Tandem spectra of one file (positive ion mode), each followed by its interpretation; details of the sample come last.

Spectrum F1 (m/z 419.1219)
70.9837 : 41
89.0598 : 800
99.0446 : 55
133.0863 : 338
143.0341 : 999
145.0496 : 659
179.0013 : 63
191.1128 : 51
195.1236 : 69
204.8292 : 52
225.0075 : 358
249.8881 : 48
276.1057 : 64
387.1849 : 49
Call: Ion C14H27O12S+, likely [M+H]+ of C14H26O12S; structure open. (p = 0.76). RT 0.7 min.
Peak assignments: 89.0598 = C4H9O2+; 99.0446 = C5H7O2+; 143.0341 = C6H7O4+; 145.0496 = C6H9O4+; 179.0013 = C5H7O5S+; 195.1236 = C8H19O5+; 225.0075 = C6H9O7S+

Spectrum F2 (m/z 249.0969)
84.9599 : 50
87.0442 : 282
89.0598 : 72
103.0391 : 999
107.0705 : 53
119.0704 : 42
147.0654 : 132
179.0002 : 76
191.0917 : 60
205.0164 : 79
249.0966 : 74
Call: Ion C10H17O7+, likely [M+H]+ of C10H16O7; structure open. (p = 0.86). RT 0.7 min.
Possible structures for C10H16O7 [M+H]+ (probability): 1,4,7,10,13-pentaoxacyclopentadecane-2,6-dione, O=C1COCC(=O)OCCOCCOCCO1, p=0.19; 1,4,7,10,13-pentaoxacyclopentadecane-2,12-dione, O=C1COCCOCCOCC(=O)OCCO1, p=0.04; O=C1COCCOCCOCCOC(=O)CO1 (in silico), p=0.03; O=C1COCCOCC(=O)OCCOCCO1 (in silico), p=0.03; not listed, p=0.71
Peak assignments: 87.0442 = C4H7O2+; 89.0598 = C4H9O2+; 103.0391 = C4H7O3+; 107.0705 = C4H11O3+; 119.0704 = C5H11O3+; 147.0654 = C6H11O4+; 191.0917 = C8H15O5+ (loss of C2H2O2); 249.0966 = precursor

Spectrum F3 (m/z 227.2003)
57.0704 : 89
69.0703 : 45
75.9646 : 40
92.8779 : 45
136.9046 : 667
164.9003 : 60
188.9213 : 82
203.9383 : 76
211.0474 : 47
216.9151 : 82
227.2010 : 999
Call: Low-mass fragments fit 69.0703 C5H9+, 57.0704 C4H9+. RT 0.8 min.

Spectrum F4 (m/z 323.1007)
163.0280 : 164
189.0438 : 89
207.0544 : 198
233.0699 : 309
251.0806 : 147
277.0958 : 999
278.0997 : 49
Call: Likely metal adduct ion. (p = 0.51). RT 0.8 min.

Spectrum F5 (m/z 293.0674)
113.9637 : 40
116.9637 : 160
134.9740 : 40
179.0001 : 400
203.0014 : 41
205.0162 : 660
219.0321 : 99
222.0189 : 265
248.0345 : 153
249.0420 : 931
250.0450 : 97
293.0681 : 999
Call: Probably not a sample metabolite as such: iron adduct ion, FeC8H19N3O5+. (p = 0.72). RT 0.8 min.

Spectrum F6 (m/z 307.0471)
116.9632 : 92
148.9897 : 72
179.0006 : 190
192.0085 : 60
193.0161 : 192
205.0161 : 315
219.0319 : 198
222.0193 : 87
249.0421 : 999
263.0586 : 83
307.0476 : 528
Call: Tentative formulas, best first: C13H12N2O5P+ (90% of fragment height); C14H12ClN2O4+ (87% of fragment height). RT 0.8 min.

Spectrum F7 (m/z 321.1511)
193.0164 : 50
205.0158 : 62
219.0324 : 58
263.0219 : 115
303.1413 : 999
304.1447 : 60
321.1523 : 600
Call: Ion formula probably C12H26NaO8+. This scan alone may not settle the call. (p = 0.64). RT 0.9 min.
Peak assignments: 303.1413 = C12H24NaO7+ (loss of H2O); 321.1523 = precursor

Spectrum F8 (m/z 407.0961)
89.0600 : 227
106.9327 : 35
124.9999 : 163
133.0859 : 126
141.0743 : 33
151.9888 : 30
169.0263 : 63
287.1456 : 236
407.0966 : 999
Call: Low-mass fragments fit 89.0600 C4H9O2+. RT 0.9 min.

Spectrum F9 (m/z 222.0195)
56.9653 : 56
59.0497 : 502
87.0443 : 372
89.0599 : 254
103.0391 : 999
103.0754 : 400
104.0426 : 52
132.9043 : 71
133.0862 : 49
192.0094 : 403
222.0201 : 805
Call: Neutral losses: CH2O to 192.0094. Low-mass fragments fit 103.0391 C4H7O3+, 87.0443 C4H7O2+, 59.0497 C3H7O+. Tentative formulas, best first: C5H13KNO4S+ (70% of fragment height); C8H9NNaO3S+ (62% of fragment height). RT 1.0 min.

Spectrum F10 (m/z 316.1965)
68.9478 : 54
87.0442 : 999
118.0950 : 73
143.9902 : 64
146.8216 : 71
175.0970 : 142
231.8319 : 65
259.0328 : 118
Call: Ion formula probably C12H30NO8+. This ion alone may not settle the call. (p = 0.82). RT 1.0 min.
Peak assignments: 87.0442 = C4H7O2+

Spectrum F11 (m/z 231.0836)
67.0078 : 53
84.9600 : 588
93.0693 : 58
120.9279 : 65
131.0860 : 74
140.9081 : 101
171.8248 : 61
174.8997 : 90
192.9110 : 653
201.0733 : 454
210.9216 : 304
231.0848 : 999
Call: Neutral losses: CH2O to 201.0733. Low-mass fragments fit 131.0860 C10H11+. RT 1.0 min.

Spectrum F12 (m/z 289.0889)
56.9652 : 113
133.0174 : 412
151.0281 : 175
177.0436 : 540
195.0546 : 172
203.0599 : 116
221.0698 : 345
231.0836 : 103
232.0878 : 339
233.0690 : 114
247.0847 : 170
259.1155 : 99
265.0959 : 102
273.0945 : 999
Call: Probably not a sample metabolite as such: calcium adduct ion, CaC10H21N2O3S+. (p = 0.66). RT 1.0 min.

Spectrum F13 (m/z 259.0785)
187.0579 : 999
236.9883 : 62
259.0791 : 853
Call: Tentative formulas, best first: C15H15O2S+ (58% of fragment height); C9H16NaO7+ (58% of fragment height). RT 1.0 min.

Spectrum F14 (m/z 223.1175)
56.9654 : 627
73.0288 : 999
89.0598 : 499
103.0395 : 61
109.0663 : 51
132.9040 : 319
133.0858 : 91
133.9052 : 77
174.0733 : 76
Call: Tentatively 2-[2-[2-(2-hydroxyethoxy)ethoxy]ethoxy]ethyl formate, O=COCCOCCOCCOCCO (C9H18O6, [M+H]+). (p = 0.60). RT 1.0 min.
Possible structures for C9H18O6 [M+H]+ (probability): 2-[2-[2-(2-hydroxyethoxy)ethoxy]ethoxy]ethyl formate, O=COCCOCCOCCOCCO, p=0.60; not listed, p=0.40
Peak assignments: 73.0288 = C3H5O2+; 89.0598 = C4H9O2+; 103.0395 = C4H7O3+

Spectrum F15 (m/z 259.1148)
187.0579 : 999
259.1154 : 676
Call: Ion formula probably C10H20NaO6+. This ion alone may not settle the call. (p = 0.60). RT 1.1 min.
Peak assignments: 187.0579 = C6H12NaO5+ (loss of C4H8O); 259.1154 = precursor

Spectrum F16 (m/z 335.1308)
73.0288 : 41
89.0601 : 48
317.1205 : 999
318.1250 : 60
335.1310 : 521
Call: Neutral losses: H2O to 317.1205. Tentative formulas, best first: C18H23O4S+ (69% of fragment height). Top candidate: [M+H]+ of C18H22O4S. Assuming C18H23O4S+: assigned ions: 317.1205 C18H21O3S+, 73.0288 C3H5O2+. RT 1.1 min.

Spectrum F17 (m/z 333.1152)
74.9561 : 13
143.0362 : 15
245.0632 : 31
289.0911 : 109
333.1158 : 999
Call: Ion formula probably C12H22NaO9+. This scan alone may not settle the call. RT 1.1 min.

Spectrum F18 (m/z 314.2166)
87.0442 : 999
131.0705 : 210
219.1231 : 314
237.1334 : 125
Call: Ion formula probably C13H32NO7+. This spectrum alone may not be enough to confirm it. (p = 0.52). RT 1.2 min.
Possible structures for C13H28O7 [M+NH4]+ (probability): hexaethylene glycol monomethyl ether, COCCOCCOCCOCCOCCOCCO, p=0.15; OCCCOCCOCCOCCOCCOCCO, p=0.03; not listed, p=0.82
Peak assignments: 87.0442 = C4H7O2+; 131.0705 = C6H11O3+; 219.1231 = C10H19O5+ (loss of C3H13NO2); 237.1334 = C10H21O6+ (loss of C3H11NO)

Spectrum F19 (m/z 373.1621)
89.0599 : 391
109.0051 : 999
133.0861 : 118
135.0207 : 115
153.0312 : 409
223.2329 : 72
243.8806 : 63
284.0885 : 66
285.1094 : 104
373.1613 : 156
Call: Low-mass fragments fit 89.0599 C4H9O2+. Tentative formulas, best first: C14H30O9P+ (81% of fragment height); C19H26NaO6+ (81% of fragment height). RT 1.2 min.

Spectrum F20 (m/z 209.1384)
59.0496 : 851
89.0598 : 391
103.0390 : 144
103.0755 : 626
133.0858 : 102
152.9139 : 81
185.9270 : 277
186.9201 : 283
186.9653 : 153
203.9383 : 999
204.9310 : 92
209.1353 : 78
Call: Ion formula C9H21O5+; adduct and structure open. Class: Organooxygen compounds. (p = 1.00). RT 1.2 min.
Peak assignments: 59.0496 = C3H7O+; 89.0598 = C4H9O2+; 103.0390 = C4H7O3+; 103.0755 = C5H11O2+

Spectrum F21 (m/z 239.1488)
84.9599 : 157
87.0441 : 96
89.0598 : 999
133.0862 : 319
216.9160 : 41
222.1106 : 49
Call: [M+H]+ of C10H22O6, probably pentaethylene glycol, OCCOCCOCCOCCOCCO. (p = 0.72). RT 1.2 min.
Possible structures for C10H22O6 [M+H]+ (probability): pentaethylene glycol, OCCOCCOCCOCCOCCO, p=0.72; not listed, p=0.28
Peak assignments: 87.0441 = C4H7O2+; 89.0598 = C4H9O2+ (piece *CCOCCO)

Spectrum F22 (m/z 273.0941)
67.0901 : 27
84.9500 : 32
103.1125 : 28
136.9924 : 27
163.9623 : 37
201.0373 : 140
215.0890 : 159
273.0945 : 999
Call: Ion formula probably C10H18NaO7+. This scan alone may not settle the call. (p = 0.71). RT 1.2 min.
Peak assignments: 103.1125 = C6H15O+; 201.0373 = C6H10NaO6+ (loss of C4H8O); 215.0890 = C8H16NaO5+ (loss of C2H2O2); 273.0945 = precursor

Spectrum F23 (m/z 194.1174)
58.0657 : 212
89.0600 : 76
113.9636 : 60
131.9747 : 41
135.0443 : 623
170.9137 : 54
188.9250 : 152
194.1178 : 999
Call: Ion C11H16NO2+, likely [M]+ of C11H16NO2; structure open. (p = 0.83). RT 1.2 min.
Possible structures for C11H16NO2 [M]+ (probability): (4-carboxyphenyl)methyl-trimethylazanium, C[N+](C)(C)Cc1ccc(C(=O)O)cc1, p=0.50; (3-carboxyphenyl)methyl-trimethylazanium, C[N+](C)(C)Cc1cccc(C(=O)O)c1, p=0.03; not listed, p=0.47
Peak assignments: 58.0657 = C3H8N+; 135.0443 = C8H7O2+ (loss of C3H9N); 194.1178 = precursor

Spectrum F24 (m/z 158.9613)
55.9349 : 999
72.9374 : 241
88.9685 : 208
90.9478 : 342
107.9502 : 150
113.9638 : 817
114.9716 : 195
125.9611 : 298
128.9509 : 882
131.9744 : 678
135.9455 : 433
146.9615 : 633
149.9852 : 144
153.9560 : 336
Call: Likely inorganic or metal-containing ion. (p = 0.80). RT 1.3 min.

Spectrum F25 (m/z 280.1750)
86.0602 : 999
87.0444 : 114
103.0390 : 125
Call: Ion formula probably C12H26NO6+. (p = 0.52). RT 1.3 min.
Possible structures for C12H25NO6 [M+H]+ (probability): NCCCC(=O)OCCOCCOCCOCCO, p=0.18; 4-[2-[2-[2-(2-hydroxyethoxy)ethoxy]ethoxy]ethoxy]butanamide, NC(=O)CCCOCCOCCOCCOCCO, p=0.04; CNC(=O)CCOCCOCCOCC(O)COC, p=0.03; not listed, p=0.75
Peak assignments: 86.0602 = C4H8NO+; 87.0444 = C4H7O2+; 103.0390 = C4H7O3+

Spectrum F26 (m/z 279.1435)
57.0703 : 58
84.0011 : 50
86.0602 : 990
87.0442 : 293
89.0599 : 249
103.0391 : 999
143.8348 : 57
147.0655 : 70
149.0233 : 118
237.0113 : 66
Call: Ion formula probably C12H23O7+. (p = 0.50). RT 1.3 min.
Possible structures for C12H22O7 [M+H]+ (probability): 1,4,7,10,13,16-hexaoxacyclooctadecan-2-one, O=C1COCCOCCOCCOCCOCCO1, p=0.43; not listed, p=0.57
Peak assignments: 57.0703 = C4H9+; 87.0442 = C4H7O2+; 89.0599 = C4H9O2+; 103.0391 = C4H7O3+; 147.0655 = C6H11O4+; 149.0233 = C8H5O3+

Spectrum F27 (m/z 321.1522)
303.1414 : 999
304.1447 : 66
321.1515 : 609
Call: Ion formula probably C12H26NaO8+. This scan alone may not settle the call. (p = 0.83). RT 1.4 min.
Peak assignments: 303.1414 = C12H24NaO7+ (loss of H2O); 321.1515 = precursor

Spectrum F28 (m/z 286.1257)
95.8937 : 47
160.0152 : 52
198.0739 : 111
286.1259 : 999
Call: Ion formula C11H21NNaO6+; adduct and structure open. This scan alone may not settle the call. (p = 0.90). RT 1.5 min.
Peak assignments: 198.0739 = C7H13NNaO4+ (loss of C4H8O2); 286.1259 = precursor

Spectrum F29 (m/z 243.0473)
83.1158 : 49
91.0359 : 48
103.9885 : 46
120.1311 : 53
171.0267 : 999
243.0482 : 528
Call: Tentative formulas, best first: C14H11O2S+ (53% of fragment height); C8H12NaO7+ (53% of fragment height). RT 1.5 min.

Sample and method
MS platform: Q Exactive
Run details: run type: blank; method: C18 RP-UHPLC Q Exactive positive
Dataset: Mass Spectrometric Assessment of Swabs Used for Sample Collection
